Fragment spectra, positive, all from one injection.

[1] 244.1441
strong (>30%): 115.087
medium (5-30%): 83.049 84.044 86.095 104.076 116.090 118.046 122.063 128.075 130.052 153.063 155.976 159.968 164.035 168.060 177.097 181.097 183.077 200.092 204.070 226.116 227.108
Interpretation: Fragments with one fitting formula: 115.087 C5H11N2O+, 86.095 C5H12N+. Formula: undetermined. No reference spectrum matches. Eluted at 1.8 min.

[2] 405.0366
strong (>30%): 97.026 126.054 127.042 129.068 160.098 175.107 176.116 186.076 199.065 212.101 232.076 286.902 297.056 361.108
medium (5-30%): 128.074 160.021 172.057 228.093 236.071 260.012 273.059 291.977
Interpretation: Formula: undetermined. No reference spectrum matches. Eluted at 0.9 min.

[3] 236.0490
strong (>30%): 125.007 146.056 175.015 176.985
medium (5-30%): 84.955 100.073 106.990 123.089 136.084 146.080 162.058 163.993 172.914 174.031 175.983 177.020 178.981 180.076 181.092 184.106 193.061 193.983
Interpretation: Formula: undetermined. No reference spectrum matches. Eluted at 3.1 min.

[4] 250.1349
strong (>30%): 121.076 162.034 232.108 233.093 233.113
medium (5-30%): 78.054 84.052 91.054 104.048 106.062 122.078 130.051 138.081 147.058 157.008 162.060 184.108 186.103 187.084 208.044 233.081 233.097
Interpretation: Fragments with one fitting formula: 78.054 C2H8NO2+. Formula: undetermined. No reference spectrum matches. Eluted at 1.7 min.

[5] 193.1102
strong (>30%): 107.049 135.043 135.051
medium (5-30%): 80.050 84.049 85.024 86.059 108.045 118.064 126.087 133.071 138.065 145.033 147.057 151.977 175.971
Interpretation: Fragments with one fitting formula: 86.059 C4H8NO+, 80.050 C5H6N+. Formula: undetermined. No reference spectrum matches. Eluted at 2.7 min.

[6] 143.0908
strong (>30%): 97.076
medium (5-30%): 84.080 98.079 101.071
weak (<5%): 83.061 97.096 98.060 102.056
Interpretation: Fragments with one fitting formula: 101.071 C4H9N2O+. Formula: undetermined. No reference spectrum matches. Eluted at 0.9 min.

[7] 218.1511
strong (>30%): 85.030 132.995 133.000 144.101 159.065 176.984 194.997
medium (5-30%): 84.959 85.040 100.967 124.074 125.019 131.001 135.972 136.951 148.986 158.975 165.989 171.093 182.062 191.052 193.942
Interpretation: Fragments with one fitting formula: 85.040 C3H5N2O+, 85.030 C4H5O2+. Formula: undetermined. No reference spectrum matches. Eluted at 3.5 min.

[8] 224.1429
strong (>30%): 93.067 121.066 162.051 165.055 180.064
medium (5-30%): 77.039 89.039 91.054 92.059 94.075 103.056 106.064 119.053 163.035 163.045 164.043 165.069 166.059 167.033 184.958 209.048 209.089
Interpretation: Mass differences fit C3H9N to 165.069. Formula: undetermined. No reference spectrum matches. Eluted at 5.1 min.

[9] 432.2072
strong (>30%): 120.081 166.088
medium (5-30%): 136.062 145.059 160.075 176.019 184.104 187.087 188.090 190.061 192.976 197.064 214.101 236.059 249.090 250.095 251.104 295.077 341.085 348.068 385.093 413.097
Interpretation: Fragments with one fitting formula: 145.059 C5H9N2O3+. Formula: undetermined. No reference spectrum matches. Eluted at 4.9 min.

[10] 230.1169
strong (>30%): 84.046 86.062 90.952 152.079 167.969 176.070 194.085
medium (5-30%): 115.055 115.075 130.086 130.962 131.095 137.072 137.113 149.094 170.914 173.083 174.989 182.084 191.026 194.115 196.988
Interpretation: Fragments with one fitting formula: 86.062 C4H8NO+, 84.046 C4H6NO+. Possible markers: 84.046 (glutamate or glutamine fragment). Formula: undetermined. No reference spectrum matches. Eluted at 3.0 min.

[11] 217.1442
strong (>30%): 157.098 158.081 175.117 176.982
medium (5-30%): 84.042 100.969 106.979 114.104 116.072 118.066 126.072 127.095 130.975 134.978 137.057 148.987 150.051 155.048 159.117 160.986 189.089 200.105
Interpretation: Fragments with one fitting formula: 159.117 C12H15+. Formula: undetermined. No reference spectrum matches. Eluted at 1.3 min.

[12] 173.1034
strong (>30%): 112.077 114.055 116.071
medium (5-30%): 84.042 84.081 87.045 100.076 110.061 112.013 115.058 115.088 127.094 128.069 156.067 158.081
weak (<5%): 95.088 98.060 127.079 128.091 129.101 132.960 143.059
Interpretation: Fragments with one fitting formula: 116.071 C5H10NO2+, 115.088 C5H11N2O+, 84.081 C5H10N+. Candidate ion formulas, none certain: C6H13N4O2+ 0.20. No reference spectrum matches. Eluted at 0.9 min.

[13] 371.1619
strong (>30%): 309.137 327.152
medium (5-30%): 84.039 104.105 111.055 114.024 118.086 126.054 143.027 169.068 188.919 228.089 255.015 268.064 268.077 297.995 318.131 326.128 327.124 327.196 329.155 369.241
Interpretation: Fragments with one fitting formula: 118.086 C5H12NO2+, 104.105 C5H14NO+. Formula: undetermined. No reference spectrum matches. Eluted at 1.1 min.

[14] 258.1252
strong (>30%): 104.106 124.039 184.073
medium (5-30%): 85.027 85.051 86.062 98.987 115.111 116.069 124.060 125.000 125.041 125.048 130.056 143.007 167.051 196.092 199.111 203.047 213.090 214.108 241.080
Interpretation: Fragments with one fitting formula: 104.106 C5H14NO+, 86.062 C4H8NO+. Possible markers: 104.106 (choline). Formula: undetermined. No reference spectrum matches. Eluted at 1.0 min.

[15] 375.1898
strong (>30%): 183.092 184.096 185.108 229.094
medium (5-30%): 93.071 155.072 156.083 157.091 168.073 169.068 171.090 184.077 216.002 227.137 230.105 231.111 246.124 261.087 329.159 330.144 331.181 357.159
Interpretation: Fragments with one fitting formula: 93.071 C7H9+. Formula: undetermined. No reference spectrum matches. Eluted at 4.4 min.

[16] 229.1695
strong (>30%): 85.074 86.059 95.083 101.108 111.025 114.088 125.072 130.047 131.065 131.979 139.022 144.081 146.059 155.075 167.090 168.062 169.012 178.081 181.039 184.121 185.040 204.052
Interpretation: Fragments with one fitting formula: 101.108 C5H13N2+. Formula: undetermined. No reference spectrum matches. Eluted at 5.5 min.

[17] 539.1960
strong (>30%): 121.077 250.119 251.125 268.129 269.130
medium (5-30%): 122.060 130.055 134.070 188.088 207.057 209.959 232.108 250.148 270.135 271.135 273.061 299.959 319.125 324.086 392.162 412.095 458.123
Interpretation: Candidate ion formulas, none certain: C33H28N2NaO4+ 0.27. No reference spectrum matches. Eluted at 1.8 min.

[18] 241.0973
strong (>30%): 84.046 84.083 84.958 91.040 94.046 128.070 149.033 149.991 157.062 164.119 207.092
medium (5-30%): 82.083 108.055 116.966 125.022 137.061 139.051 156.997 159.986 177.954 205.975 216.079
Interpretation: Fragments with one fitting formula: 84.083 C5H10N+, 84.046 C4H6NO+. Possible markers: 84.083 (lysine or pipecolate immonium), 84.046 (glutamate or glutamine fragment). Formula: undetermined. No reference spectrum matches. Eluted at 1.7 min.

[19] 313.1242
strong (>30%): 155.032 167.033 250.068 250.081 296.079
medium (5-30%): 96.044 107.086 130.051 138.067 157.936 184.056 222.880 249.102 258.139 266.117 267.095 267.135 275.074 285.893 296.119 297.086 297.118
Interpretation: Fragments with one fitting formula: 107.086 C8H11+. Formula: undetermined. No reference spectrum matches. Eluted at 3.3 min.

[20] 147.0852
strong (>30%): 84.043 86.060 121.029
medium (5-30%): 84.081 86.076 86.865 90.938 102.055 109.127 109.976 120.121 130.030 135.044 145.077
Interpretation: Formula: undetermined. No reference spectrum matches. Eluted at 1.9 min.

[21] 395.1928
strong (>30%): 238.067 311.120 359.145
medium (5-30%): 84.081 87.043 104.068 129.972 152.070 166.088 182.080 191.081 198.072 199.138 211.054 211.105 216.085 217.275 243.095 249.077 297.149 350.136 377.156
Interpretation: Fragments with one fitting formula: 87.043 C4H7O2+, 84.081 C5H10N+. Formula: undetermined. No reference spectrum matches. Eluted at 2.3 min.

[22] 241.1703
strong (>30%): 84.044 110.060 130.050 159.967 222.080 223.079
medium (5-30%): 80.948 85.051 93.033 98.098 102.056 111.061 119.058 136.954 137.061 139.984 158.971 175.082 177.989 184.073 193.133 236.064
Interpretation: Fragments with one fitting formula: 98.098 C6H12N+. Formula: undetermined. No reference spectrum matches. Eluted at 2.6 min.
